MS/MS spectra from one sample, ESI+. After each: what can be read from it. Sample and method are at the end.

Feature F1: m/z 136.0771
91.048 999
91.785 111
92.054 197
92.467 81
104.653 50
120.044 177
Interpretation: Ion formula C8H10NO+; adduct and structure open. A better scan would help confirm this. Much of the strong signal is not assigned to this ion. Retention time: 44.3 min.

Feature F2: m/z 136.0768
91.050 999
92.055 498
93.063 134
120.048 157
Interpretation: Ion formula probably C8H10NO+. A better scan would help confirm this. Much of the strong signal is not assigned to this ion. Retention time: 43.0 min.

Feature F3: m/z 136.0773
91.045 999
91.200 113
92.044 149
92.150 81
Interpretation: Ion formula C8H10NO+; adduct and structure open. A better scan would help confirm this. Much of the strong signal is not assigned to this ion. Retention time: 45.1 min.

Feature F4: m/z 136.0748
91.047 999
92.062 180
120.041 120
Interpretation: Ion formula probably C8H10NO+. A better scan would help confirm this. Much of the strong signal is not assigned to this ion. Retention time: 42.5 min.

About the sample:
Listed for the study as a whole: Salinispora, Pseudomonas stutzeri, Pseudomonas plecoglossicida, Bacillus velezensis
Instrument: micrOTOF-Q II
Preparation in this study: Cultivation in A1 liquid medium, ethyl acetate extraction, LC-MS on micrOTOF-Q II.
Run details: material: culture extract; extract: ethyl acetate; medium: A1 liquid medium
Data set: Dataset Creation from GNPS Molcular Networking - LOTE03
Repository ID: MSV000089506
